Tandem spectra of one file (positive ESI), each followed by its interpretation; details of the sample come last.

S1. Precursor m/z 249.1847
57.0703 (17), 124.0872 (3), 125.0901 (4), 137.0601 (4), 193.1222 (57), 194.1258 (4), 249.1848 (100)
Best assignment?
[M+H]+ of C16H24O2, probably 3',5'-Bis(tert-butyl)-4'-hydroxyacetophenone, CC(=O)c1cc(C(C)(C)C)c(O)c(C(C)(C)C)c1. (p = 0.71). Eluted at 6.2 min.
Assigned peaks: 57.0703: C4H9+ (piece *C(C)(C)C) | 137.0601: C8H9O2+ | 193.1222: C12H17O2+ (piece *c1cc(C(C)=O)cc(C(C)(C)C)c1O) | 249.1848: C16H25O2+ (precursor)
Possible structures for C16H24O2 [M+H]+ (probability): 3',5'-Bis(tert-butyl)-4'-hydroxyacetophenone, CC(=O)c1cc(C(C)(C)C)c(O)c(C(C)(C)C)c1, p=0.71 | methyl 3,5-ditert-butylbenzoate, COC(=O)c1cc(C(C)(C)C)cc(C(C)(C)C)c1, p=0.06 | 3,5-ditert-butyl-2-methoxybenzaldehyde, COc1c(C=O)cc(C(C)(C)C)cc1C(C)(C)C, p=0.04 | none of these, p=0.19

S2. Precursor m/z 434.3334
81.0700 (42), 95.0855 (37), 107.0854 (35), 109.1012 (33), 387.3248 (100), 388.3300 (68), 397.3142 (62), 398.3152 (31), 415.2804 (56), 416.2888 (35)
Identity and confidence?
By mass alone: 109.1012 C8H13+, 107.0854 C8H11+, 95.0855 C7H11+, 81.0700 C6H9+. Eluted at 6.3 min.

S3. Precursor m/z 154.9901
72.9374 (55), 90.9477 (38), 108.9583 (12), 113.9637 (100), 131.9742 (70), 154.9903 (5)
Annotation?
Reads as inorganic or metal-containing ion. (p = 0.80). Eluted at 6.3 min.

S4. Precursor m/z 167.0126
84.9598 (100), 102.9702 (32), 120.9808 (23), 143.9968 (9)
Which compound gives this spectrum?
Reads as inorganic or metal-containing ion. (p = 0.80). Eluted at 6.3 min.

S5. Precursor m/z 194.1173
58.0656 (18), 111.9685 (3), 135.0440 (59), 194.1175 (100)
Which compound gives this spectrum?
Tentatively (4-carboxyphenyl)methyl-trimethylazanium, C[N+](C)(C)Cc1ccc(C(=O)O)cc1 (C11H16NO2, [M]+). (p = 0.58). Eluted at 6.3 min.
Assigned peaks: 58.0656: C3H8N+ | 135.0440: C8H7O2+ (loss of C3H9N) | 194.1175: C11H16NO2+ (precursor)
Possible structures for C11H16NO2 [M]+ (probability): (4-carboxyphenyl)methyl-trimethylazanium, C[N+](C)(C)Cc1ccc(C(=O)O)cc1, p=0.58 | (3-carboxyphenyl)methyl-trimethylazanium, C[N+](C)(C)Cc1cccc(C(=O)O)c1, p=0.06 | none of these, p=0.36

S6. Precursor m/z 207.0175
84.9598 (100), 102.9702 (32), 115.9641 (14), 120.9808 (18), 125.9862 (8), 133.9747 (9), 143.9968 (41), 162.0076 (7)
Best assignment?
Reads as inorganic or metal-containing ion. (p = 0.80). Eluted at 6.3 min.

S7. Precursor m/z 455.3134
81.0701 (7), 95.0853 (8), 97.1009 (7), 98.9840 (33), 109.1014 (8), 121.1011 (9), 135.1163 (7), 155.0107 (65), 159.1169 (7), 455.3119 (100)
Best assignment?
Ion formula probably C27H44NaO4+. A better scan would help confirm this. (p = 0.67). Eluted at 6.3 min.
Assigned peaks: 81.0701: C6H9+ | 95.0853: C7H11+ | 97.1009: C7H13+ | 109.1014: C8H13+ | 121.1011: C9H13+ | 135.1163: C10H15+ | 159.1169: C12H15+ | 455.3119: C27H44NaO4+ (precursor)
Possible structures for C27H44O4 [M+Na]+ (probability): Calcitetrol, C=C1C(=CC=C2CCCC3(C)C2CCC3C(C)CCC(O)C(C)(C)O)CC(O)CC1O, p=0.11 | none of these, p=0.89

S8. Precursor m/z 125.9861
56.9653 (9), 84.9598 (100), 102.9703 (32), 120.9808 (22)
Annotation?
Probably not a sample metabolite as such: calcium adduct ion, CaC3H4NO2+. (p = 0.65). Eluted at 6.4 min.

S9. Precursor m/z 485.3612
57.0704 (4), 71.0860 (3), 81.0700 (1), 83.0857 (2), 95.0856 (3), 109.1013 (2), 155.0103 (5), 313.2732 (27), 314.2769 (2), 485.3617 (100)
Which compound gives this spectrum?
Ion formula probably C29H50NaO4+. This ion alone may not settle the call. (p = 0.58). Eluted at 6.4 min.
Assigned peaks: 57.0704: C4H9+ | 71.0860: C5H11+ | 81.0700: C6H9+ | 83.0857: C6H11+ | 95.0856: C7H11+ | 109.1013: C8H13+ | 313.2732: C19H37O3+ | 485.3617: C29H50NaO4+ (precursor)

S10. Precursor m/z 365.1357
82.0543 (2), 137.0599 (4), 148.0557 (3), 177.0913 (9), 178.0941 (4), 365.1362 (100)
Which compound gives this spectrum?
Ion formula probably C20H22NaO5+. (p = 0.50). Eluted at 6.4 min.
Assigned peaks: 137.0599: C8H9O2+ | 177.0913: C11H13O2+ | 365.1362: C20H22NaO5+ (precursor)
Possible structures for C20H22O5 [M+Na]+ (probability): C=CCc1cc(CC=COc2ccc(O)c(OC)c2)c(O)c(OC)c1, p=0.13 | none of these, p=0.87

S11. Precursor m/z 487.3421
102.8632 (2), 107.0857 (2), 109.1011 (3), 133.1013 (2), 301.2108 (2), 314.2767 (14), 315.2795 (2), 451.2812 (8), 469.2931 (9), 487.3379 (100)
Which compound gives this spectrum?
By mass alone: 133.1013 C10H13+, 109.1011 C8H13+, 107.0857 C8H11+. Eluted at 6.4 min.

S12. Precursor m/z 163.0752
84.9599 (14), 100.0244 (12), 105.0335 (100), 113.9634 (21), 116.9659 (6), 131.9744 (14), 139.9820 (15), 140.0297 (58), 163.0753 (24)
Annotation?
Ion formula C10H11O2+; adduct and structure open. Eluted at 6.4 min.

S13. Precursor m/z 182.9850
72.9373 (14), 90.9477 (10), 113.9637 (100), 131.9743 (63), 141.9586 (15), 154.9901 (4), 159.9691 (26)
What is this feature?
Reads as inorganic or metal-containing ion. (p = 0.80). Eluted at 6.4 min.

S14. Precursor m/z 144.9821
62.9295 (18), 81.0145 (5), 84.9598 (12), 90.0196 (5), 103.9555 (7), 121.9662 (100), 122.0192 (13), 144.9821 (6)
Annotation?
Reads as inorganic or metal-containing ion. (p = 0.80). Eluted at 6.5 min.

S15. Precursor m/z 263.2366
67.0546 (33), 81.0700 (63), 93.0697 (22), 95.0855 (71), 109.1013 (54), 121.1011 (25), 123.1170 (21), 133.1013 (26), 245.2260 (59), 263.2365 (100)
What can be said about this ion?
Ion formula C18H31O+; adduct and structure open. (p = 1.00). Eluted at 6.5 min.
Assigned peaks: 67.0546: C5H7+ | 81.0700: C6H9+ | 93.0697: C7H9+ | 95.0855: C7H11+ | 109.1013: C8H13+ | 121.1011: C9H13+ | 123.1170: C9H15+ | 133.1013: C10H13+ | 245.2260: C18H29+ (loss of H2O) | 263.2365: C18H31O+ (precursor)

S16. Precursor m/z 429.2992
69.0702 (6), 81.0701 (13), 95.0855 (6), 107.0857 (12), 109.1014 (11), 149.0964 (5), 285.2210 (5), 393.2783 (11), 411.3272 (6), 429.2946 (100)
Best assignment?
Ranked ion formulas (unconfirmed): C27H41O4+, score 0.86; C25H42NaO4+, score 0.10. Under C27H41O4+: peaks explained: 393.2783 C27H37O2+, 285.2210 C20H29O+, 149.0964 C10H13O+, 109.1014 C8H13+, 107.0857 C8H11+, 95.0855 C7H11+, 81.0701 C6H9+, 69.0702 C5H9+. Mass differences fit 2 H2O to 393.2783. Eluted at 6.5 min.

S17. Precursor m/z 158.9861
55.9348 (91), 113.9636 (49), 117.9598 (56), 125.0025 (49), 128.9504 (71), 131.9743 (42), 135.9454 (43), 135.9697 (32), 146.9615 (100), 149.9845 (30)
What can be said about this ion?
Reads as inorganic or metal-containing ion. (p = 0.80). Eluted at 6.5 min.

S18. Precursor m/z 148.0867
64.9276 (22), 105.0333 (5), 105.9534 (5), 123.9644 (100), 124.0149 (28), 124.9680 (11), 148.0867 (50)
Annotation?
Ion formula probably C8H10N3+. This ion alone may not settle the call. Much of the strong signal is not assigned to this ion. Eluted at 6.5 min.

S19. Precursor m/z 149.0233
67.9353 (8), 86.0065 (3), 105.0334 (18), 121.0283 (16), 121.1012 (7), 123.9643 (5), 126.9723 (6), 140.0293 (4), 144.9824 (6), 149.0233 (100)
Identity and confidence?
Ion formula C8H5O3+; adduct and structure open. A better scan would help confirm this. Eluted at 6.6 min.

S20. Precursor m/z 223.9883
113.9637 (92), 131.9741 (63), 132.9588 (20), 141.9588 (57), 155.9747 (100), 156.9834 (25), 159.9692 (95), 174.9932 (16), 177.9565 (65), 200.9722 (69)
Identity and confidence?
Reads as inorganic or metal-containing ion. (p = 0.80). Eluted at 6.6 min.

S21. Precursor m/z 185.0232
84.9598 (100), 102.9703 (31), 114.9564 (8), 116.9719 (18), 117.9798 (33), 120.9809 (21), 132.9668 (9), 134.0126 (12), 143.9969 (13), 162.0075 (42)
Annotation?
Reads as inorganic or metal-containing ion. (p = 0.80). Eluted at 6.6 min.

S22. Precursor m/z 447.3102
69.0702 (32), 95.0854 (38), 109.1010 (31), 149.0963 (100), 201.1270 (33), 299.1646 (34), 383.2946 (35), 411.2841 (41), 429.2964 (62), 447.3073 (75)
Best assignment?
Mass differences fit CH2O2 + H2O to 383.2946. By mass alone: 149.0963 C10H13O+, 109.1010 C8H13+, 95.0854 C7H11+, 69.0702 C5H9+. Eluted at 6.6 min.

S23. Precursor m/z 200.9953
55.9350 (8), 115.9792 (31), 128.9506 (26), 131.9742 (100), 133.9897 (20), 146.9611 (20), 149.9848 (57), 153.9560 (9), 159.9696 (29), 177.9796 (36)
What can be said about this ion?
Reads as inorganic or metal-containing ion. (p = 0.80). Eluted at 6.6 min.

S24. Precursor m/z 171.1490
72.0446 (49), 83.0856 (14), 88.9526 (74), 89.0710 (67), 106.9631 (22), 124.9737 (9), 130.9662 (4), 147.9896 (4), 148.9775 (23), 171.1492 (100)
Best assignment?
C9H19N2O+; most likely C9H18N2O as [M+H]+. No structure assigned. (p = 0.86). Eluted at 6.6 min.
Assigned peaks: 72.0446: C3H6NO+ (loss of C6H13N) | 83.0856: C6H11+ (loss of C3H8N2O) | 89.0710: C3H9N2O+ (loss of C6H10) | 171.1492: C9H19N2O+ (precursor)
Possible structures for C9H18N2O [M+H]+ (probability): 3-Cyclohexyl-1,1-dimethylurea, CN(C)C(=O)NC1CCCCC1, p=0.31 | 1-Cyclohexyl-3-ethylurea, CCNC(=O)NC1CCCCC1, p=0.04 | none of these, p=0.65

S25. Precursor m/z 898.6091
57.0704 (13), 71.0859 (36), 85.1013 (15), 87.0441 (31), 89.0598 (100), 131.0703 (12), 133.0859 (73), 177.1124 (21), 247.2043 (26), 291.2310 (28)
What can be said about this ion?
[M+NH4]+ of C45H84O16; a weak lead is CCCCCCCCCc1ccc(OCCOCCOCCOCCOCCOCCOCCOCCOCCOCCOCCOCCOCCOCCOCCO)cc1 or something close to it. (p = 0.52). Eluted at 6.7 min.
Assigned peaks: 57.0704: C4H9+ | 71.0859: C5H11+ | 85.1013: C6H13+ | 87.0441: C4H7O2+ | 89.0598: C4H9O2+ | 131.0703: C6H11O3+ | 133.0859: C6H13O3+ | 177.1124: C8H17O4+ | 247.2043: C17H27O+ | 291.2310: C19H31O2+
Possible structures for C45H84O16 [M+NH4]+ (probability): CCCCCCCCCc1ccc(OCCOCCOCCOCCOCCOCCOCCOCCOCCOCCOCCOCCOCCOCCOCCO)cc1, p=0.39 | CCC(C)CCC(CC)c1ccc(OCCOCCOCCOCCOCCOCCOCCOCCOCCOCCOCCOCCOCCOCCOCCO)cc1, p=0.04 | none of these, p=0.57

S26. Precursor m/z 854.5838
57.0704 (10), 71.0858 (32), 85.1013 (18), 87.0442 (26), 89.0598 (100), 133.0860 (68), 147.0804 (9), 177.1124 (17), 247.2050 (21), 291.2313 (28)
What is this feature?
[M+NH4]+ of C43H80O15; a weak lead is CCCCCCCCCc1ccc(OCCOCCOCCOCCOCCOCCOCCOCCOCCOCCOCCOCCOCCOCCO)cc1 or something close to it. (p = 0.52). Eluted at 6.7 min.
Assigned peaks: 57.0704: C4H9+ | 71.0858: C5H11+ | 85.1013: C6H13+ | 87.0442: C4H7O2+ | 89.0598: C4H9O2+ | 133.0860: C6H13O3+ | 147.0804: C10H11O+ | 177.1124: C8H17O4+ | 247.2050: C17H27O+ | 291.2313: C19H31O2+
Possible structures for C43H80O15 [M+NH4]+ (probability): CCCCCCCCCc1ccc(OCCOCCOCCOCCOCCOCCOCCOCCOCCOCCOCCOCCOCCOCCO)cc1, p=0.33 | CCC(C)CCC(CC)c1ccc(OCCOCCOCCOCCOCCOCCOCCOCCOCCOCCOCCOCCOCCOCCO)cc1, p=0.06 | CCCCCCC(C)(C)c1ccc(OCCOCCOCCOCCOCCOCCOCCOCCOCCOCCOCCOCCOCCOCCO)cc1, p=0.04 | none of these, p=0.57

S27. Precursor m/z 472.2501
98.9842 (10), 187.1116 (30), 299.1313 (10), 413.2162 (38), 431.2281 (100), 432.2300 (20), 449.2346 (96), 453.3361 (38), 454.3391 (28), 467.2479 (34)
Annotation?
No confident match or formula. Eluted at 6.7 min.

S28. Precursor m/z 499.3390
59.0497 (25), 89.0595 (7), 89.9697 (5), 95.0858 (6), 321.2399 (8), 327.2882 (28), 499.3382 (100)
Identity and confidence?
Ranked ion formulas (unconfirmed): C29H48NaO5+, score 0.15. By mass alone: 95.0858 C7H11+, 89.0595 C4H9O2+, 59.0497 C3H7O+. Possible markers: 89.0595 (polyethylene glycol unit). Eluted at 6.7 min.

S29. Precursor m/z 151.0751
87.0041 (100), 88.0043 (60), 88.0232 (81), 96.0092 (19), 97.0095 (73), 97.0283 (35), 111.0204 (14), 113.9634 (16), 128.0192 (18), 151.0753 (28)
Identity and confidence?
Ion formula probably C9H11O2+. May be an in-source fragment. Much of the strong signal is not assigned to this ion. Eluted at 6.7 min.

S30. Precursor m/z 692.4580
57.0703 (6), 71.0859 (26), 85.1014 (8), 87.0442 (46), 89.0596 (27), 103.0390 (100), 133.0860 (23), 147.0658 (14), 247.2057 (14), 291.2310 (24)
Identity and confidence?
[M+NH4]+ of C35H62O12; a weak lead is CCCCCCCCCc1ccc(OCCOCCOCCOCCOCCOCCOCCOCCOCCOCC(=O)O)cc1 or something close to it. (p = 0.53). Eluted at 6.7 min.
Assigned peaks: 57.0703: C4H9+ | 71.0859: C5H11+ | 85.1014: C6H13+ | 87.0442: C4H7O2+ | 89.0596: C4H9O2+ | 103.0390: C4H7O3+ | 133.0860: C6H13O3+ | 147.0658: C6H11O4+ | 247.2057: C17H27O+ | 291.2310: C19H31O2+
Possible structures for C35H62O12 [M+NH4]+ (probability): CCCCCCCCCc1ccc(OCCOCCOCCOCCOCCOCCOCCOCCOCCOCC(=O)O)cc1, p=0.42 | CCC(C)CCC(CC)c1ccc(OCCOCCOCCOCCOCCOCCOCCOCCOCCOCC(=O)O)cc1, p=0.06 | none of these, p=0.52

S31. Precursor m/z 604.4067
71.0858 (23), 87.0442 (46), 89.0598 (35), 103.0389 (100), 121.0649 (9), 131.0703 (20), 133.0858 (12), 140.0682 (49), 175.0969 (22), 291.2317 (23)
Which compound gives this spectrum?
Tentatively CCCCCCCCCc1ccc(OCCOCCOCCOCCOCCOCCOCCOCC(=O)O)cc1 (C31H54O10, [M+NH4]+). Class: Phenol ethers. (p = 0.50). Eluted at 6.7 min.
Assigned peaks: 71.0858: C5H11+ | 87.0442: C4H7O2+ | 89.0598: C4H9O2+ | 103.0389: C4H7O3+ | 121.0649: C8H9O+ | 131.0703: C6H11O3+ | 133.0858: C6H13O3+ | 175.0969: C8H15O4+ | 291.2317: C19H31O2+
Possible structures for C31H54O10 [M+NH4]+ (probability): CCCCCCCCCc1ccc(OCCOCCOCCOCCOCCOCCOCCOCC(=O)O)cc1, p=0.50 | CCC(C)CCC(CC)c1ccc(OCCOCCOCCOCCOCCOCCOCCOCC(=O)O)cc1, p=0.07 | none of these, p=0.43

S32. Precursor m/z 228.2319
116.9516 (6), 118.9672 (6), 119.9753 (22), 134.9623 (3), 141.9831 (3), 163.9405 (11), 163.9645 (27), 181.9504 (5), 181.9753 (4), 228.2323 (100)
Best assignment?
Reads as inorganic or metal-containing ion. (p = 0.80). Eluted at 6.8 min.

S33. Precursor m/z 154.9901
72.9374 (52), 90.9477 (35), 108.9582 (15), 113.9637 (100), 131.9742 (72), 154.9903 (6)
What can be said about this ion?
Reads as inorganic or metal-containing ion. (p = 0.80). Eluted at 6.8 min.

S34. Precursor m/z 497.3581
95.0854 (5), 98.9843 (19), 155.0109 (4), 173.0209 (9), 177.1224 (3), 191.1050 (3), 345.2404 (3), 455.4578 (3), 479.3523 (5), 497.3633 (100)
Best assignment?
By mass alone: 95.0854 C7H11+. Eluted at 6.8 min.

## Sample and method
Organism: Rattus norvegicus
Instrument: maXis
Material: feces
Method: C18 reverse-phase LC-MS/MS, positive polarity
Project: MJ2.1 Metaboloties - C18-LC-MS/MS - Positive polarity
